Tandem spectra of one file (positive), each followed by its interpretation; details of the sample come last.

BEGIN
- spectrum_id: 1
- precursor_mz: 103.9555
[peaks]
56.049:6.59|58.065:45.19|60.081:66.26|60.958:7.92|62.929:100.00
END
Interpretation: No confident formula. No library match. Observed at 13.9 min.

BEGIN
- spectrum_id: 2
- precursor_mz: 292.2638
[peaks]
58.930:2.49|67.054:4.37 C5H7+|69.070:14.42 C5H9+|70.065:17.66 C4H8N+|72.081:100.00 C4H10N+|81.070:12.98 C6H9+|83.085:2.85|86.946:3.12|95.085:10.80 C7H11+|98.060:64.84 C5H8NO+|
107.085:3.03|109.101:5.43 C8H13+|140.107:13.26 C8H14NO+|154.122:8.78 C9H16NO+|166.122:4.63 C10H16NO+|168.138:6.87 C10H18NO+
END
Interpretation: Tentatively the lipid FA 15:2 amide of pyrrolidine (C19H33NO, [M+H]+). Estimated probability 0.70. Observed at 14.0 min.

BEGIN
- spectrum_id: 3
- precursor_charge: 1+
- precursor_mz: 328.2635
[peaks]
67.054:36.21 C5H7+|69.070:7.46 C5H9+|70.065:21.70 C4H8N+|72.081:39.31 C4H10N+|79.054:31.03 C6H7+|81.070:25.88 C6H9+|91.054:24.88 C7H7+|93.070:20.20 C7H9+|95.085:15.97 C7H11+|98.060:100.00 C5H8NO+|
100.957:6.26|105.070:13.95 C8H9+|107.085:11.75 C8H11+|109.101:6.41 C8H13+|117.069:6.34 C9H9+|119.085:18.77 C9H11+|121.101:7.69 C9H13+|124.076:9.88 C7H10NO+|126.091:16.46 C7H12NO+|131.085:11.61 C10H11+|
133.101:11.86 C10H13+|145.101:7.50 C11H13+
END
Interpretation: Composition C22H34NO+; not identified further. A better scan would help confirm this. Estimated probability 0.97. Observed at 14.1 min.

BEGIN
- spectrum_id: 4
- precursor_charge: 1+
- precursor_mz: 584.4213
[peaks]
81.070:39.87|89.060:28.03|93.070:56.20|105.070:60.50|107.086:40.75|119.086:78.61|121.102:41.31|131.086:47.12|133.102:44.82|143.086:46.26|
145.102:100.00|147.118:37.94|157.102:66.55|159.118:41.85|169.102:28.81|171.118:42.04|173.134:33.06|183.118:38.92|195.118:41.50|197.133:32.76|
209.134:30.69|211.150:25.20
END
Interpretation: By mass alone: 107.086 C8H11+, 105.070 C8H9+, 93.070 C7H9+, 89.060 C4H9O2+, 81.070 C6H9+. No confident formula. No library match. Observed at 14.1 min.

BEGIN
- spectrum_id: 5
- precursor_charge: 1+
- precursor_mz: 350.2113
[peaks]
69.070:58.79 C5H9+|79.054:19.34 C6H7+|81.070:69.34 C6H9+|91.054:27.61 C7H7+|93.070:100.00 C7H9+|95.085:24.17 C7H11+|105.070:70.31 C8H9+|107.085:41.70 C8H11+|109.101:18.23 C8H13+|119.085:62.70 C9H11+|
121.101:33.96 C9H13+|133.102:69.58 C10H13+|145.101:49.73 C11H13+|147.117:37.43 C11H15+|148.039:23.65 C8H6NO2+|149.047:18.60 C8H7NO2+•|162.055:97.90 C9H8NO2+|200.071:24.29 C12H10NO2+|202.086:69.63 C12H12NO2+|214.087:60.25 C13H12NO2+|
216.103:39.33|228.102:33.03 C14H14NO2+
END
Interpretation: Tentative composition C23H28NO2+. Estimated probability 0.53. Observed at 14.1 min.

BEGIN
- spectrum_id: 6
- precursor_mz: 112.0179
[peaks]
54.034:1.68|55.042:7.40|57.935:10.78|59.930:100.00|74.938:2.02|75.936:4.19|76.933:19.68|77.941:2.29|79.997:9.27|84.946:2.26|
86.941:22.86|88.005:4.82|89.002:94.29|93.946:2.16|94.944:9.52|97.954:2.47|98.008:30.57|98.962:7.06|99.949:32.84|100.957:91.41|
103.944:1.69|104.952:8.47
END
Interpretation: Likely inorganic or metal-containing ion. Estimated probability 0.80. Observed at 14.2 min.

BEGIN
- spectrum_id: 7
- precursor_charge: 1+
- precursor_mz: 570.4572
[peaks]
87.044:4.90 C4H7O2+|89.060:100.00 C4H9O2+|90.063:14.14|133.087:41.77 C6H13O3+|134.090:11.51|177.113:5.62|178.116:1.84
END
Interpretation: Tentative composition C29H64NO9+. The call may need more than this one scan. Estimated probability 0.66. Observed at 14.3 min.

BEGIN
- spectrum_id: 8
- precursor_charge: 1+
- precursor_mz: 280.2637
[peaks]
57.070:2.17|67.054:1.76|69.033:1.66|69.070:5.88 C5H9+|70.065:7.95 C4H8N+|72.081:82.08 C4H10N+|81.070:1.72|83.085:2.28|95.085:2.02|97.065:1.07|
97.101:1.61|98.060:100.00 C5H8NO+|109.101:1.13|114.091:1.14|126.091:3.21|140.107:11.71 C8H14NO+|154.123:6.67 C9H16NO+|168.138:4.12 C10H18NO+|182.154:1.89|196.170:1.09|
280.264:10.68 C18H34NO+ (precursor)
END
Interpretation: Tentatively the lipid FA 14:1 amide of pyrrolidine (C18H33NO, [M+H]+). Estimated probability 0.51. Observed at 14.3 min.

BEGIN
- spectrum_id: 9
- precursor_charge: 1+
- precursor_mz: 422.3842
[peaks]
67.054:3.58|87.044:4.34 C4H7O2+|89.060:100.00|90.064:6.22|107.071:4.26 C4H11O3+|109.102:5.71 C8H13+|133.087:36.28|149.024:2.88|151.098:6.06|173.138:2.55|
177.113:5.85|195.124:22.18|377.264:3.23
END
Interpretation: Ion C23H52NO5+, likely [M+NH4]+ of C23H48O5; structure open. A better scan would help confirm this. Estimated probability 0.86. Observed at 14.4 min.
Chance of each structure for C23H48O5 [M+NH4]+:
- 2-[2-[2-(2-pentadecoxyethoxy)ethoxy]ethoxy]ethanol, CCCCCCCCCCCCCCCOCCOCCOCCOCCO, p=39%
- none of these, p=61%

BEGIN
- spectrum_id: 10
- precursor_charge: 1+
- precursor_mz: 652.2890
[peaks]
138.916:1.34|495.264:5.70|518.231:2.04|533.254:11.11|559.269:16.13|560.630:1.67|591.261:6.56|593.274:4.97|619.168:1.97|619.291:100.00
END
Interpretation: Ranked ion formulas (unconfirmed): C37H43NNaO8+ (87% of fragment height). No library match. Observed at 14.4 min.

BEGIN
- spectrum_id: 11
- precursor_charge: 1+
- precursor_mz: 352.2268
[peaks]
67.054:23.38 C5H7+|69.070:17.10 C5H9+|79.054:6.91 C6H7+|81.018:13.98|81.070:40.21 C6H9+|83.085:7.60 C6H11+|89.060:8.02|93.070:14.09 C7H9+|95.085:33.23 C7H11+|105.070:10.23 C8H9+|
109.101:23.35 C8H13+|121.101:7.98 C9H13+|133.101:60.50 C10H13+|147.116:7.66 C11H15+|150.055:7.37 C8H8NO2+|151.063:100.00 C8H9NO2+•|162.055:34.86 C9H8NO2+|188.070:8.39 C11H10NO2+|194.115:8.89|202.087:9.86 C12H12NO2+|
214.086:11.74 C13H12NO2+|352.230:9.73 C23H30NO2+ (precursor)
END
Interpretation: Tentative composition C23H30NO2+. Estimated probability 0.80. Observed at 14.4 min.

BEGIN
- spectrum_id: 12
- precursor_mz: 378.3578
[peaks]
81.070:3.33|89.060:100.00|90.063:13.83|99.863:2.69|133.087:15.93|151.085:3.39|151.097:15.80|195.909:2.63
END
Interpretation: By mass alone: 151.097 C7H11N4+, 89.060 C4H9O2+. No confident formula. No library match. Observed at 14.5 min.

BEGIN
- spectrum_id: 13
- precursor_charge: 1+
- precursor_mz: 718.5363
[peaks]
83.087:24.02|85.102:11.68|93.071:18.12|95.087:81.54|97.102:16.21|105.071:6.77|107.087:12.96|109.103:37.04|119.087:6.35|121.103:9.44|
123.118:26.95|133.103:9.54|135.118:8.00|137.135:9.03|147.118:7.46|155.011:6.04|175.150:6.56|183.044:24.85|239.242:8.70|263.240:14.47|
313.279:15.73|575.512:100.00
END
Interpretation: Tentative composition C39H77NO8P+. Observed at 14.5 min.

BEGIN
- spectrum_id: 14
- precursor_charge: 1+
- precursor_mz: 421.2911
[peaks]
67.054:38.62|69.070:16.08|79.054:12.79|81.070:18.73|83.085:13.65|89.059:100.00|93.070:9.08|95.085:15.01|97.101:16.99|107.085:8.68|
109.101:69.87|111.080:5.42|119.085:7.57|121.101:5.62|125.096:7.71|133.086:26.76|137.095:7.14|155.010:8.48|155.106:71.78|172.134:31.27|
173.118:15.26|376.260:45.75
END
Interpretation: By mass alone: 173.118 C9H17O3+, 172.134 C9H18NO2+, 155.106 C9H15O2+, 137.095 C9H13O+, 133.086 C6H13O3+, 125.096 C8H13O+, 121.101 C9H13+, 119.085 C9H11+, 111.080 C7H11O+, 109.101 C8H13+, 107.085 C8H11+, 97.101 C7H13+, 95.085 C7H11+, 93.070 C7H9+, 89.059 C4H9O2+, 83.085 C6H11+, 81.070 C6H9+, 79.054 C6H7+, 69.070 C5H9+, 67.054 C5H7+. Ranked ion formulas (unconfirmed): C20H41N2O7+ (90% of fragment height). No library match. Observed at 14.7 min.

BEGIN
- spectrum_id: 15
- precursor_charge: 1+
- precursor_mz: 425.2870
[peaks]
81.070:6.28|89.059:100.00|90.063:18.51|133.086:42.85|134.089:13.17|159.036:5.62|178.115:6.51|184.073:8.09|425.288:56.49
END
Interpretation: By mass alone: 133.086 C6H13O3+, 89.059 C4H9O2+, 81.070 C6H9+. No confident formula. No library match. Observed at 14.8 min.

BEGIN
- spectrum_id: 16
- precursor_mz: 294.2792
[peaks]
57.070:13.98 C4H9+|67.054:6.10 C5H7+|69.070:42.85 C5H9+|70.065:8.98 C4H8N+|72.081:100.00 C4H10N+|81.070:5.42 C6H9+|83.086:6.24 C6H11+|84.081:6.82 C5H10N+|86.097:61.72 C5H12N+|93.070:3.34|
95.049:3.88|95.086:5.67 C7H11+|97.101:4.99 C7H13+|98.060:85.99 C5H8NO+|107.086:3.84|109.102:3.20|112.076:66.50 C6H10NO+|140.108:16.48 C8H14NO+|154.123:21.78|168.139:14.12|
182.155:7.84 C11H20NO+|294.282:20.32 C19H36NO+ (precursor)
END
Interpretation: Tentatively the lipid FA 15:1 amide of pyrrolidine (C19H35NO, [M+H]+). Estimated probability 0.62. Observed at 14.9 min.

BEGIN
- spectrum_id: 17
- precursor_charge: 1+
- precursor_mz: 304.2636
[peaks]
58.065:4.06 C3H8N+|67.054:4.65 C5H7+|69.070:100.00 C5H9+|70.073:33.35|81.069:4.61 C6H9+|84.080:15.33 C5H10N+|85.084:5.32|86.096:20.86 C5H12N+|87.099:6.38|91.054:7.81 C7H7+|
92.057:4.39|93.070:4.49 C7H9+|95.086:5.03 C7H11+|107.085:4.52 C8H11+|109.064:4.06 C7H9O+|112.075:88.72 C6H10NO+|113.079:36.79|121.065:51.56 C8H9O+|122.068:35.03|151.099:6.23|
152.105:4.01|180.137:3.56
END
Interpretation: Tentatively the lipid FA 15:3 amide of piperidine (C20H33NO, [M+H]+). Estimated probability 0.59. Observed at 14.9 min.

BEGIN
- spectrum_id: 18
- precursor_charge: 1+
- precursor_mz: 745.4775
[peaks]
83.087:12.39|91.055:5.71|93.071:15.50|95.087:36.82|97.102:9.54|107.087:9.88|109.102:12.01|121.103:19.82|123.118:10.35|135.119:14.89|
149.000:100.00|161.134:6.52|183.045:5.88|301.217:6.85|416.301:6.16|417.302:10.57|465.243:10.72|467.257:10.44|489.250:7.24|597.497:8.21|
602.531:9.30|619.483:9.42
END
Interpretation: Composition C41H71NaO8P+; not identified further. Another ion of the same compound would help confirm this. Observed at 14.9 min.

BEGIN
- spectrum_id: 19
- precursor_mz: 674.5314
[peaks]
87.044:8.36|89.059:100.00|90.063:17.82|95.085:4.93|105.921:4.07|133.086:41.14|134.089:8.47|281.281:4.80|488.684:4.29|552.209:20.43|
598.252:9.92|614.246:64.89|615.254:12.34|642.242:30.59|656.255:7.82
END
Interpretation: Tentative composition C34H74NO11+. The selected precursor is its M+2 isotope peak. Observed at 14.9 min.

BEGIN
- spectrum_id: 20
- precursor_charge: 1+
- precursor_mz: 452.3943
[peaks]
71.085:1.04|87.044:1.79|89.059:100.00|90.063:19.75|107.070:1.23|133.086:40.70|134.089:13.18|151.097:3.69|152.100:1.07|177.112:3.30|
178.116:1.89|195.123:3.09|196.125:1.02|239.149:5.50 C10H23O6+|240.152:3.58
END
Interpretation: Tentatively CCCCCCCCCCCCCCOCCOCCOCCOCCOCCO or a related isomer (C24H50O6, [M+NH4]+). Estimated probability 0.51. Observed at 15.2 min.
Chance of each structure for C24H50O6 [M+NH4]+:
- CCCCCCCCCCCCCCOCCOCCOCCOCCOCCO, p=51%
- none of these, p=49%

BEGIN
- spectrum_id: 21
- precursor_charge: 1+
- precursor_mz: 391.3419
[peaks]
67.054:1.07|71.085:1.99|87.044:1.36|89.059:100.00|107.070:1.95|107.085:1.04|125.096:1.30|133.086:23.63|149.023:12.62|151.096:3.77|
170.118:2.77|177.113:1.74|195.123:4.62 C8H19O5+
END
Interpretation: Likely 2-[2-[2-(2-tetradecoxyethoxy)ethoxy]ethoxy]ethanol, CCCCCCCCCCCCCCOCCOCCOCCOCCO or a close isomer (C22H46O5, [M+H]+). Estimated probability 0.71. Observed at 15.2 min.
Chance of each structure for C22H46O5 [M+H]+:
- 2-[2-[2-(2-tetradecoxyethoxy)ethoxy]ethoxy]ethanol, CCCCCCCCCCCCCCOCCOCCOCCOCCO, p=71%
- none of these, p=29%

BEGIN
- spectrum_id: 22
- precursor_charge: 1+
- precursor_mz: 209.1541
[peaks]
55.054:23.19 C4H7+|59.930:7.43|67.054:50.59 C5H7+|69.070:9.45 C5H9+|72.044:5.45|76.933:5.74|79.054:33.47 C6H7+|81.070:76.95 C6H9+|83.049:5.53 C5H7O+|86.941:10.74|
91.055:15.48 C7H7+|93.070:23.65 C7H9+|95.086:49.27 C7H11+|97.065:8.56 C6H9O+|99.949:12.21|100.957:32.84|105.070:6.33 C8H9+|107.086:13.38 C8H11+|117.960:100.00|118.968:19.48|
131.086:9.19|135.971:5.86
END
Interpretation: Composition C13H21O2+; not identified further. Estimated probability 1.00. Observed at 15.2 min.

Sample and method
Sample origin: Piper
MS platform: Orbitrap ID-X
Preparation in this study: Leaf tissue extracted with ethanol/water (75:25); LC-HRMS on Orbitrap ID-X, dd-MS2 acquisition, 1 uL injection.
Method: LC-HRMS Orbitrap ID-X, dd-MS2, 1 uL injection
Extract: ethanol/water 75:25
Material: leaf
Dataset: Piper Plants LC-HRMS Screening
Repository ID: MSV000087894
